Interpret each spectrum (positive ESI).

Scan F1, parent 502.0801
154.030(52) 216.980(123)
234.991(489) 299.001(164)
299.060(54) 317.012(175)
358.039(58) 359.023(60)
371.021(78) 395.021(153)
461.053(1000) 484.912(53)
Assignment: Losses from the precursor: C8H13NO5 to 299.001. Ranked ion formulas (unconfirmed): C23H20NO10S+ 0.16. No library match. Eluted at 263 s.

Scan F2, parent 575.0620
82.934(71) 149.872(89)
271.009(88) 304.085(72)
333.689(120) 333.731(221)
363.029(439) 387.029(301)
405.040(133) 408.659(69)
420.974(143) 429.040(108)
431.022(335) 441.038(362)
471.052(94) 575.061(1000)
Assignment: Ranked ion formulas (unconfirmed): C16H25NaO19P+ 0.35. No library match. Eluted at 193 s.

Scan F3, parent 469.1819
81.033(107)[C5H5O+] 83.048(43)[C5H7O+]
99.043(42) 109.027(70)
191.082(582)[C10H11N2O2+] 271.108(44)[C15H15N2O3+ (C6H14O7 lost)]
289.119(196)[C15H17N2O4+ (C6H12O6 lost)] 290.103(36)
307.129(1000)[C15H19N2O5+ (C6H10O5 lost)] 325.140(894)[C15H21N2O6+ (C6H8O4 lost)]
331.129(200)[C17H19N2O5+ (C4H10O5 lost)] 349.139(143)[C17H21N2O6+ (C4H8O4 lost)]
371.160(51)[C20H23N2O5+ (CH6O5 lost)] 389.171(83)[C20H25N2O6+ (CH4O4 lost)]
397.140(155)[C21H21N2O6+ (H8O4 lost)] 415.150(240)[C21H23N2O7+ (3 H2O lost)]
433.161(230)[C21H25N2O8+ (2 H2O lost)] 451.171(213)[C21H27N2O9+ (H2O lost)]
Assignment: Ion formula probably C21H29N2O10+. Estimated probability 0.85. Eluted at 265 s.

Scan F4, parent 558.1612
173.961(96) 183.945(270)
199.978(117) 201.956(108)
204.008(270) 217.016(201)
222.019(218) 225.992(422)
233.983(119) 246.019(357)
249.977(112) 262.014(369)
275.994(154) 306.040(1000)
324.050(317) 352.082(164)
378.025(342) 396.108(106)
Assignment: Losses from the precursor: C6H10O5 to 396.108. Ranked ion formulas (unconfirmed): C24H32NO12S+ 0.17. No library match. Eluted at 137 s.

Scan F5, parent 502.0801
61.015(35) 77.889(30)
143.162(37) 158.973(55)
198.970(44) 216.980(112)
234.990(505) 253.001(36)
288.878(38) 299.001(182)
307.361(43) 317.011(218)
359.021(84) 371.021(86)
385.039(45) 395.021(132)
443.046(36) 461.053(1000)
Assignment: Losses from the precursor: C8H13NO5 to 299.001. Ranked ion formulas (unconfirmed): C23H20NO10S+ 0.18. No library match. Eluted at 260 s.

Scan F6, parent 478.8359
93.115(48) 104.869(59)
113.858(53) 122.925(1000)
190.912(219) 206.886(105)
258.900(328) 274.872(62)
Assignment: Likely inorganic or metal-containing ion. Estimated probability 0.80. Eluted at 107 s.

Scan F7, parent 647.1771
69.994(41) 85.029(60)[C4H5O2+]
87.863(47) 106.850(46)
123.044(100)[C7H7O2+] 163.039(90)[C9H7O3+]
255.065(53)[C15H11O4+] 315.684(43)
329.080(57)[C21H13O4+] 333.662(91)
347.092(55)[C21H15O5+] 357.077(103)[C22H13O5+]
361.070(83)[C21H13O6+] 375.087(869)[C22H15O6+]
380.681(47) 457.130(94)[C27H21O7+ (C7H10O6 lost)]
485.124(1000)[C28H21O8+ (C6H10O5 lost)] 514.336(51)
Assignment: C34H31O13+; most likely C34H30O13 as [M+H]+. No structure assigned. Estimated probability 0.73. Eluted at 241 s.

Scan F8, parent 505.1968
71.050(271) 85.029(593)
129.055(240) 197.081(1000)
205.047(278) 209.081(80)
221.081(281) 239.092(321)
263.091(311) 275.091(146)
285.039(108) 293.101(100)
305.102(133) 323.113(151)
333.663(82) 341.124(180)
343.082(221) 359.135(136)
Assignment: By mass alone: 129.055 C6H9O3+, 85.029 C4H5O2+, 71.050 C4H7O+. Ranked ion formulas (unconfirmed): C28H29N2O7+ 0.27. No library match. Eluted at 261 s.

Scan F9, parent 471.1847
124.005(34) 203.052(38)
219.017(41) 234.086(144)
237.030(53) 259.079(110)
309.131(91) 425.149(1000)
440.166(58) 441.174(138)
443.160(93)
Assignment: Ion formula probably C22H31O11+. This ion alone may not settle the call. Eluted at 230 s.

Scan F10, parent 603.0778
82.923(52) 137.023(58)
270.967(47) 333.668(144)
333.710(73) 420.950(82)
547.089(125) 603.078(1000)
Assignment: Likely inorganic or metal-containing ion. Estimated probability 0.65. Eluted at 215 s.

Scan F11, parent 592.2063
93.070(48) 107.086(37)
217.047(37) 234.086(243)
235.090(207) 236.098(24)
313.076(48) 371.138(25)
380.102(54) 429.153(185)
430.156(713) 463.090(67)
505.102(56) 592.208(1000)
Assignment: Ion formula probably C27H36NaO13+. What was isolated is the M+1 isotope of that ion. Eluted at 263 s.

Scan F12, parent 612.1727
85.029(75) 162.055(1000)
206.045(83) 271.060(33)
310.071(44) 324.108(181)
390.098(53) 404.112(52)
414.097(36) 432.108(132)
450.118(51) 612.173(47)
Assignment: Losses from the precursor: C6H12O6 to 432.108. By mass alone: 85.029 C4H5O2+. Ranked ion formulas (unconfirmed): C30H30NO13+ 0.36. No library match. Eluted at 116 s.

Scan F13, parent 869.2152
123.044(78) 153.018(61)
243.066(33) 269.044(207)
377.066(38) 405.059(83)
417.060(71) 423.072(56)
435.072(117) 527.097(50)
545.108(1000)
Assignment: Losses from the precursor: C12H20O10 to 545.108. By mass alone: 123.044 C7H7O2+. Formula: undetermined. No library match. Eluted at 249 s.

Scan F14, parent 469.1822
81.034(144)[C5H5O+] 83.050(71)[C5H7O+]
99.045(46)[C5H7O2+] 109.029(73)[C6H5O2+]
191.082(621)[C10H11N2O2+] 271.108(53)[C15H15N2O3+ (C6H14O7 lost)]
289.119(217)[C15H17N2O4+ (C6H12O6 lost)] 290.103(43)[C15H16NO5+ (C6H13NO5 lost)]
307.128(1000)[C15H19N2O5+ (C6H10O5 lost)] 325.140(955)[C15H21N2O6+ (C6H8O4 lost)]
331.129(217)[C17H19N2O5+ (C4H10O5 lost)] 349.141(141)[C17H21N2O6+ (C4H8O4 lost)]
371.161(46)[C20H23N2O5+ (CH6O5 lost)] 389.172(73)[C20H25N2O6+ (CH4O4 lost)]
397.140(168)[C21H21N2O6+ (H8O4 lost)] 415.150(252)[C21H23N2O7+ (3 H2O lost)]
433.160(273)[C21H25N2O8+ (2 H2O lost)] 451.172(261)[C21H27N2O9+ (H2O lost)]
Assignment: Ion formula probably C21H29N2O10+. Estimated probability 0.85. Eluted at 266 s.

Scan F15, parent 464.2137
71.050(313)[C4H7O+] 82.930(66)
85.029(1000)[C4H5O2+] 102.046(55)
111.044(96)[C6H7O2+] 121.065(171)[C8H9O+]
129.055(803)[C6H9O3+] 145.050(87)[C6H9O4+]
147.065(342)[C6H11O4+] 164.092(143)[C6H14NO4+]
187.075(72)[C12H11O2+] 241.146(56)
299.925(68) 333.676(80)
333.711(159) 333.786(59)
420.959(75) 421.011(64)
Assignment: [M+NH4]+ of C20H30O11; a weak lead is CC1OC(OCC2OC(OCCc3ccc(O)cc3)C(O)C(O)C2O)C(O)C(O)C1O or something close to it. Estimated probability 0.51. Eluted at 208 s.
Possible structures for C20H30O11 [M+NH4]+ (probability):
crosatoside B, CC1OC(OC2C(OCCc3ccc(O)cc3)OC(CO)C(O)C2O)C(O)C(O)C1O 0.08
CC1OC(OCC2OC(Oc3ccc(CCO)cc3)C(O)C(O)C2O)C(O)C(O)C1O 0.07
CC1OC(OCC2OC(OCCc3ccc(O)cc3)C(O)C(O)C2O)C(O)C(O)C1O 0.05
none of these 0.80

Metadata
Species: Hypericum kalmianum
MS platform: Orbitrap Fusion
Setting: botanical garden, adult live plants
Material: flower
Project: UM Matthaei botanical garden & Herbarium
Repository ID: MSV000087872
